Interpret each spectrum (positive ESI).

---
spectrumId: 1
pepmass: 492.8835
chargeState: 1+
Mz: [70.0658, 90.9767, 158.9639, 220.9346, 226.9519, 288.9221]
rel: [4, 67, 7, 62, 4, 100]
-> Reads as inorganic or metal-containing ion. Confidence 0.80. tR 59 s.

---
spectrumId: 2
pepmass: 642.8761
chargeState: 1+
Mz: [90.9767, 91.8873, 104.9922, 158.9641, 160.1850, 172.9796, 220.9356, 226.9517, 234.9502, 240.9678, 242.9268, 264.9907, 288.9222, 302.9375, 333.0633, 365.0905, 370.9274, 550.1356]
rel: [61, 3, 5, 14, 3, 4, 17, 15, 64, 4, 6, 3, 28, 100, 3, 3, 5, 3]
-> Reads as inorganic or metal-containing ion. Confidence 0.80. tR 60 s.

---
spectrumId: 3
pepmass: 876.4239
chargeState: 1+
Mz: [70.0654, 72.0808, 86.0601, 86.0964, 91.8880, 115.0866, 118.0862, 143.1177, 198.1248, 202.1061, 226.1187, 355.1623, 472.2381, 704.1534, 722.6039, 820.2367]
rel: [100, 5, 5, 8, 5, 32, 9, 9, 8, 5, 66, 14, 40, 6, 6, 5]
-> Low-mass fragments fit 143.1177 C7H15N2O+, 118.0862 C5H12NO2+, 115.0866 C5H11N2O+, 86.0964 C5H12N+, 70.0654 C4H8N+. Possible markers: 70.0654 (proline immonium). tR 286 s.

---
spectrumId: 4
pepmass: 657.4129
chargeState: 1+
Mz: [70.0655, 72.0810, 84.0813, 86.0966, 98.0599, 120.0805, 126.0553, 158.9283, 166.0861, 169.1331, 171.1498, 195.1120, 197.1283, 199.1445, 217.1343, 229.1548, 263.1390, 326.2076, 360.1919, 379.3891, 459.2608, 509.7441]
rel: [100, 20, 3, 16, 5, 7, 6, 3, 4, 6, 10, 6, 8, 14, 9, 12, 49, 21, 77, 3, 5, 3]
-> Low-mass fragments fit 171.1498 C9H19N2O+, 126.0553 C6H8NO2+, 120.0805 C8H10N+, 98.0599 C5H8NO+, 86.0966 C5H12N+, 72.0810 C4H10N+, 70.0655 C4H8N+. Possible markers: 86.0966 (leucine or isoleucine immonium), 70.0655 (proline immonium). tR 378 s.

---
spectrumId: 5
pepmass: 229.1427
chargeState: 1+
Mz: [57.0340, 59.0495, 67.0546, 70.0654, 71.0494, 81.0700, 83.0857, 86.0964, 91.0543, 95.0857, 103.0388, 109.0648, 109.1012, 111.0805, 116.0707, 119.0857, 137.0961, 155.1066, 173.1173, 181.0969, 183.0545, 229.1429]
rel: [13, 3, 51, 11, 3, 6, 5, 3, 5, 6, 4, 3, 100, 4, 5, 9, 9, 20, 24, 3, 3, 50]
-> Low-mass fragments fit 173.1173 C9H17O3+, 155.1066 C9H15O2+, 137.0961 C9H13O+, 109.1012 C8H13+, 95.0857 C7H11+, 81.0700 C6H9+, 70.0654 C4H8N+, 67.0546 C5H7+, 57.0340 C3H5O+. tR 405 s.

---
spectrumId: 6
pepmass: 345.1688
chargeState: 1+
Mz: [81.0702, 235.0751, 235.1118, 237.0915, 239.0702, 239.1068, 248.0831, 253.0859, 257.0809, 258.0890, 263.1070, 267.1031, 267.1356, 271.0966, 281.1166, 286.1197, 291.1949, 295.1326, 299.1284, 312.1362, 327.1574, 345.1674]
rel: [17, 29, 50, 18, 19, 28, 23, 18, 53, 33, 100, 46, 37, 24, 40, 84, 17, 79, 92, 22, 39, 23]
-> Mass differences fit H2O to 327.1574. Low-mass fragments fit 81.0702 C6H9+. tR 592 s.

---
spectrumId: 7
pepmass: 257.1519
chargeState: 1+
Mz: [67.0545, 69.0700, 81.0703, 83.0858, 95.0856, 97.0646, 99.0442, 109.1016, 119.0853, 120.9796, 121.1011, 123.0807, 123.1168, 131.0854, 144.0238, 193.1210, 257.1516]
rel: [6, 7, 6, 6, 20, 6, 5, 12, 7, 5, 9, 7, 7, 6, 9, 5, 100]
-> Low-mass fragments fit 131.0854 C10H11+, 123.1168 C9H15+, 123.0807 C8H11O+, 121.1011 C9H13+, 119.0853 C9H11+, 109.1016 C8H13+, 99.0442 C5H7O2+, 97.0646 C6H9O+, 95.0856 C7H11+, 83.0858 C6H11+, 81.0703 C6H9+, 69.0700 C5H9+, 67.0545 C5H7+. tR 680 s.

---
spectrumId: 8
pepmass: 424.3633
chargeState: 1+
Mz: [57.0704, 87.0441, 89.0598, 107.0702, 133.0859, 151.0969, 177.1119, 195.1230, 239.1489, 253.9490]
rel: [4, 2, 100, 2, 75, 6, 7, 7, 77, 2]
assignment: [null, null, null, null, null, "C6H15O4+", null, "C8H19O5+", "C10H23O6+", null]
-> [M+NH4]+ of C22H46O6; probably Laureth-5, CCCCCCCCCCCCOCCOCCOCCOCCOCCO or a near isomer. Class: Organooxygen compounds. Confidence 0.78. tR 728 s.
Possible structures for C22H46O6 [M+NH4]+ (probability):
- Laureth-5, CCCCCCCCCCCCOCCOCCOCCOCCOCCO 0.49
- CCCCCCCCCCC(C)OCCOCCOCCOCCOCCO 0.17
- CCCCCCCCCC(CC)OCCOCCOCCOCCOCCO 0.09
- CCCCCCCC(CCCC)OCCOCCOCCOCCOCCO 0.04
- not listed 0.21

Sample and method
Organism: Bacteroides thetaiotaomicron
Acquired on: Q Exactive
Preparation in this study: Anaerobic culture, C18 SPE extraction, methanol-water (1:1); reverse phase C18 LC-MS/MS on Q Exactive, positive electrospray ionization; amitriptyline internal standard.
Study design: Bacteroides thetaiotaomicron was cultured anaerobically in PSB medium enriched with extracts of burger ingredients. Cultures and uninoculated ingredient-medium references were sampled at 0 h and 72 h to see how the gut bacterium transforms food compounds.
Time: 0 h
Medium: PSB
Treatment: Pickles extract
Method: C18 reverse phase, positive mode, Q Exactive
Extract: C18 SPE, methanol-water (1:1)
Strain: VPI-5482
Dataset: Bacteroides thetaiotaomicron and burger ingredients
Keywords: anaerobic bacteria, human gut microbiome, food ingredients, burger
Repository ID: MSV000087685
